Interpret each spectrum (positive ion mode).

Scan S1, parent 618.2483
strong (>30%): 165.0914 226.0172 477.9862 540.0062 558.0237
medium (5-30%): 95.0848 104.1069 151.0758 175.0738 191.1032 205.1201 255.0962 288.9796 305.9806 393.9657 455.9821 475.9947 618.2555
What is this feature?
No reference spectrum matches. No formula scored well. Fragments with one fitting formula: 104.1069 C5H14NO+, 95.0848 C7H11+. Possible markers: 104.1069 (choline). Elutes at 6.7 min.

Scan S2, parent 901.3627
strong (>30%): 901.3580 [C48H54N4NaO12+ (precursor)]
medium (5-30%): 162.0575 177.0552 [C10H9O3+] 190.0471 [C8H9NNaO3+] 207.0679 [C14H9NO+•] 209.0848 216.0805 [C16H10N+] 250.0458 265.1524 [C12H22N2NaO3+] 292.1364 [C10H23NNaO7+] 321.0938 325.1000 337.1914 351.0952 405.2902 [C27H37N2O+] 446.2762 865.8573 889.3121
Annotation?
Ion formula probably C48H54N4NaO12+. Another ion of the same compound would help confirm this. Elutes at 4.7 min.

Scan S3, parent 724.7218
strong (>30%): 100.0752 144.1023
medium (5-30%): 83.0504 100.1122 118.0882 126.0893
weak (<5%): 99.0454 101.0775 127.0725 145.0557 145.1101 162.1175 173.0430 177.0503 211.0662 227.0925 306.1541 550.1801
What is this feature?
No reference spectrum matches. No formula scored well. Fragments with one fitting formula: 144.1023 C7H14NO2+, 100.1122 C6H14N+. Elutes at 3.0 min.

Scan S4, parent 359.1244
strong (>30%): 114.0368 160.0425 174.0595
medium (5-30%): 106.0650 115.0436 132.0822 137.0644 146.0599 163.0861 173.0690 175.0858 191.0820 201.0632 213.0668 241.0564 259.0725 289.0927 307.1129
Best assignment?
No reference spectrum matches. No formula scored well. Losses from the precursor: C6H10O4 to 213.0668. Fragments with one fitting formula: 106.0650 C7H8N+. Elutes at 4.0 min.

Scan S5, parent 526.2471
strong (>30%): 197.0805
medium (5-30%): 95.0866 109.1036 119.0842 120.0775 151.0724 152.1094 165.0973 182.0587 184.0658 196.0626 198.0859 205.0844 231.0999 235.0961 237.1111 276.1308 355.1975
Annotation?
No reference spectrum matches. No formula scored well. Elutes at 5.5 min.

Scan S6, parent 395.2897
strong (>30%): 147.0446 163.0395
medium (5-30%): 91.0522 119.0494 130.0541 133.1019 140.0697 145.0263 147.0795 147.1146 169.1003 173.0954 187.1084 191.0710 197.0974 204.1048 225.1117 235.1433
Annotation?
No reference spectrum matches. No formula scored well. Fragments with one fitting formula: 169.1003 C13H13+, 133.1019 C10H13+. Elutes at 4.1 min.

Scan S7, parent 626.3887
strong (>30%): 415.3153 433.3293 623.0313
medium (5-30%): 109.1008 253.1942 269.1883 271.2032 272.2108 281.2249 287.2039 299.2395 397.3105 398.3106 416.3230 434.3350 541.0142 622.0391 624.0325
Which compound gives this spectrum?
C33H56NO10+; most likely C33H52O10 as [M+NH4]+. No structure assigned. Elutes at 5.5 min.

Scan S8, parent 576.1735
strong (>30%): 175.0405 207.0654 [C11H11O4+]
medium (5-30%): 119.0491 [C8H7O+] 133.1010 [C10H13+] 147.0442 [C9H7O2+] 158.0825 162.0611 173.0991 174.1371 176.0430 177.0531 190.0465 208.0650 209.1313 [C16H17+] 263.1377 336.2315 351.1447 [C18H23O7+] 378.2791
Identity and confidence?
Ion formula probably C27H30NO13+. A better scan would help confirm this. Elutes at 4.0 min.

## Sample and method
Source: Mus musculus
MS platform: maXis
Preparation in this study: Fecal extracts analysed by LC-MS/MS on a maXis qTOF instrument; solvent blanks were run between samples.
Sample metadata: method: maXis qTOF, LC-MS/MS; treatment: antibiotics (ampicillin, vancomycin, neomycin, metronidazole) and bile acid gavage; time: week 2, t=0; material: feces
Study: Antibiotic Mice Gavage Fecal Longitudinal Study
